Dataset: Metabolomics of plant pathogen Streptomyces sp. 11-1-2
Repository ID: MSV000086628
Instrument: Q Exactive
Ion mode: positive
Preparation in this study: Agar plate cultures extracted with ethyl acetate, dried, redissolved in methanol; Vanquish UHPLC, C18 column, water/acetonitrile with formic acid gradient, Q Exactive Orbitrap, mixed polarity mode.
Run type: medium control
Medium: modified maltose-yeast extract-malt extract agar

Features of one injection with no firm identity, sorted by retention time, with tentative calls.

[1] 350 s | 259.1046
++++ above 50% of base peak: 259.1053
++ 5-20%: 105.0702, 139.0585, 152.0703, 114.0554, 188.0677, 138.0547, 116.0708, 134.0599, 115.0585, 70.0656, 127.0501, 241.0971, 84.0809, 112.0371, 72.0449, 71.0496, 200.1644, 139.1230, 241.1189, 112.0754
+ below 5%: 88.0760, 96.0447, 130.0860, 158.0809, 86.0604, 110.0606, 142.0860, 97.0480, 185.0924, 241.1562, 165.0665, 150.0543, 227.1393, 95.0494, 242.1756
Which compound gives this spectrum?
Best ion formula, uncertain: C12H16N2NaO3+. This ion alone may not settle the call. Estimated probability 0.70.
Peaks: m/z 70.0656 C4H8N+; m/z 71.0496 C4H7O+; m/z 72.0449 C3H6NO+; m/z 84.0809 C5H10N+; m/z 86.0604 C4H8NO+; m/z 88.0760 C4H10NO+; m/z 95.0494 C6H7O+; m/z 96.0447 C5H6NO+; m/z 105.0702 C8H9+; m/z 110.0606 C6H8NO+; m/z 112.0371 C3H7NNaO2+; m/z 112.0754 C6H10NO+; m/z 114.0554 C5H8NO2+; m/z 116.0708 C5H10NO2+; m/z 127.0501 C5H7N2O2+; m/z 130.0860 C6H12NO2+; m/z 134.0599 C8H8NO+; m/z 138.0547 C7H8NO2+; m/z 139.1230 C8H15N2+; m/z 142.0860 C7H12NO2+; m/z 150.0543 C8H8NO2+; m/z 152.0703 C8H10NO2+; m/z 158.0809 C7H12NO3+; m/z 165.0665 C8H9N2O2+ (loss of C4H7NaO); m/z 185.0924 C8H13N2O3+ (loss of C4H3Na); m/z 188.0677 C9H11NNaO2+ (loss of C3H5NO); m/z 259.1053 C12H16N2NaO3+ (precursor)

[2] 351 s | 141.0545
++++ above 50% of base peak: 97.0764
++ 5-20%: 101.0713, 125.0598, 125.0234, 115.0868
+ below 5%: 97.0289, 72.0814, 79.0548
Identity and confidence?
Ion formula C7H9O3+; adduct and structure open. This scan alone may not settle the call. Some main peaks are unassigned, so the spectrum may be mixed.

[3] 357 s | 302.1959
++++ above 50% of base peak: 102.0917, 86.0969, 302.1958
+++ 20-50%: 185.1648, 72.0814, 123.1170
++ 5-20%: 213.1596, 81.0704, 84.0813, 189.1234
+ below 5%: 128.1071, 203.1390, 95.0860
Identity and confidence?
Ion C15H28NO5+, likely [M+H]+ of C15H27NO5; structure open. Estimated probability 0.70.
Peaks: m/z 72.0814 C4H10N+; m/z 81.0704 C6H9+; m/z 84.0813 C5H10N+; m/z 86.0969 C5H12N+; m/z 102.0917 C5H12NO+; m/z 123.1170 C9H15+; m/z 128.1071 C7H14NO+; m/z 302.1958 C15H28NO5+ (precursor)
Structure candidates for C15H27NO5 [M+H]+, most likely first: 0.18 CC1(C)CC(OC(=O)CCC(=O)O)CC(C)(C)N1CCO; 0.05 CCON1C(C)(C)CC(OC(=O)CCC(=O)O)CC1(C)C; 0.77 not listed

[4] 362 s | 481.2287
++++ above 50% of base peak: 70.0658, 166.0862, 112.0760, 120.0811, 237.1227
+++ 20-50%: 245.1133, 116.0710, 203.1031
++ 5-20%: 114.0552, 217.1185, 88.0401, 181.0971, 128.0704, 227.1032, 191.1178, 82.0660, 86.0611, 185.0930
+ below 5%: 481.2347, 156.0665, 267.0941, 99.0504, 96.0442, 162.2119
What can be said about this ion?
Best ion formula, uncertain: C22H33N4O8+. Estimated probability 0.51.
Peaks: m/z 70.0658 C4H8N+; m/z 82.0660 C5H8N+; m/z 86.0611 C4H8NO+; m/z 88.0401 C3H6NO2+; m/z 112.0760 C6H10NO+; m/z 114.0552 C5H8NO2+; m/z 116.0710 C5H10NO2+; m/z 120.0811 C8H10N+; m/z 128.0704 C6H10NO2+; m/z 156.0665 C7H10NO3+; m/z 166.0862 C9H12NO2+; m/z 181.0971 C9H13N2O2+; m/z 185.0930 C8H13N2O3+; m/z 191.1178 C11H15N2O+; m/z 203.1031 C8H15N2O4+; m/z 217.1185 C9H17N2O4+; m/z 227.1032 C10H15N2O4+; m/z 237.1227 C12H17N2O3+; m/z 245.1133 C10H17N2O5+; m/z 267.0941 C7H15N4O7+; m/z 481.2347 C22H33N4O8+ (precursor)

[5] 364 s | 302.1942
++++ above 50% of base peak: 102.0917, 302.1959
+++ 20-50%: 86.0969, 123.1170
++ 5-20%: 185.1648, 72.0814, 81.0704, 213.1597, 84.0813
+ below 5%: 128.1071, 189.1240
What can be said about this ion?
Ion C15H28NO5+, likely [M+H]+ of C15H27NO5; structure open. Estimated probability 0.71.
Peaks: m/z 72.0814 C4H10N+; m/z 81.0704 C6H9+; m/z 84.0813 C5H10N+; m/z 86.0969 C5H12N+; m/z 102.0917 C5H12NO+; m/z 123.1170 C9H15+; m/z 302.1959 C15H28NO5+ (precursor)
Structure candidates for C15H27NO5 [M+H]+, most likely first: 0.18 CC1(C)CC(OC(=O)CCC(=O)O)CC(C)(C)N1CCO; 0.05 CCON1C(C)(C)CC(OC(=O)CCC(=O)O)CC1(C)C; 0.77 not listed

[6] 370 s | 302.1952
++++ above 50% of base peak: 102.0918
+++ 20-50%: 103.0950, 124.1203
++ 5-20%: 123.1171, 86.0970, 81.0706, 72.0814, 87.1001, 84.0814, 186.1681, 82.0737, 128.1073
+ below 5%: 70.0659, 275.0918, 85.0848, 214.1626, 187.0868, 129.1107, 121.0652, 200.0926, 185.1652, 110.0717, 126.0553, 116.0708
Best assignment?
[M+H]+ of C15H27NO5; best candidate, uncertain: CC1(C)CC(OC(=O)CCC(=O)O)CC(C)(C)N1CCO. Estimated probability 0.60.
Peaks: m/z 70.0659 C4H8N+; m/z 72.0814 C4H10N+; m/z 81.0706 C6H9+; m/z 84.0814 C5H10N+; m/z 86.0970 C5H12N+; m/z 102.0918 C5H12NO+; m/z 123.1171 C9H15+; m/z 128.1073 C7H14NO+
Structure candidates for C15H27NO5 [M+H]+, most likely first: 0.60 CC1(C)CC(OC(=O)CCC(=O)O)CC(C)(C)N1CCO; 0.05 CC1(C)CC(O)CC(C)(C)N1CCOC(=O)CCC(=O)O; 0.04 CCON1C(C)(C)CC(OC(=O)CCC(=O)O)CC1(C)C; 0.03 CC(O)N1C(C)(C)CC(OC(=O)CCC(=O)O)CC1(C)C; 0.28 not listed

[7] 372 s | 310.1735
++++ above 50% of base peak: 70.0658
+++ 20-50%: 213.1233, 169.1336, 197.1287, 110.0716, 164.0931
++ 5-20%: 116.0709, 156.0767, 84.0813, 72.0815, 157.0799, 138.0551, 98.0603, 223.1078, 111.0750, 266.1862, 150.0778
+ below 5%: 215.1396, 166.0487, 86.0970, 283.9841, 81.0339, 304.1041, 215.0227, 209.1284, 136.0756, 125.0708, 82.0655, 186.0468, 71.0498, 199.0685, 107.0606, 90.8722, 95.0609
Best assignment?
Ion C13H25N3NaO4+, likely [M+Na]+ of C13H25N3O4; structure open. This ion alone may not settle the call. Estimated probability 0.83.
Peaks: m/z 70.0658 C4H8N+; m/z 72.0815 C4H10N+; m/z 84.0813 C5H10N+; m/z 98.0603 C5H8NO+; m/z 110.0716 C5H8N3+; m/z 116.0709 C5H10NO2+; m/z 138.0551 C7H8NO2+; m/z 156.0767 C6H10N3O2+; m/z 169.1336 C9H17N2O+; m/z 197.1287 C10H17N2O2+; m/z 213.1233 C10H17N2O3+ (loss of C3H8NNaO); m/z 215.1396 C10H19N2O3+ (loss of C3H6NNaO); m/z 223.1078 C11H15N2O3+ (loss of C2H10NNaO)

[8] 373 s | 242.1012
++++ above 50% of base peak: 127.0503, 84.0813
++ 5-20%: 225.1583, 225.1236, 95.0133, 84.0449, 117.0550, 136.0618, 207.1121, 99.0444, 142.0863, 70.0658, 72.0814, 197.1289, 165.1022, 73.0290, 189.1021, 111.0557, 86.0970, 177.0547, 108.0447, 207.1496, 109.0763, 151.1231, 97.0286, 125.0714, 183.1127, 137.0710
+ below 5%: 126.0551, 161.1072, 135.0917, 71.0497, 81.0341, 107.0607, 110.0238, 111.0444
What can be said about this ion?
Low-mass fragments fit 165.1022 C9H13N2O+, 142.0863 C7H12NO2+, 137.0710 C7H9N2O+, 136.0618 C5H6N5+, 125.0714 C6H9N2O+, 117.0550 C5H9O3+, 111.0557 C5H7N2O+, 109.0763 C6H9N2+, 108.0447 C6H6NO+, 99.0444 C5H7O2+, 97.0286 C5H5O2+, 95.0133 C5H3O2+, 86.0970 C5H12N+, 84.0813 C5H10N+, 84.0449 C4H6NO+. Often a marker: 84.0813 (lysine or pipecolate immonium); isomers are possible. No confident formula. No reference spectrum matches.
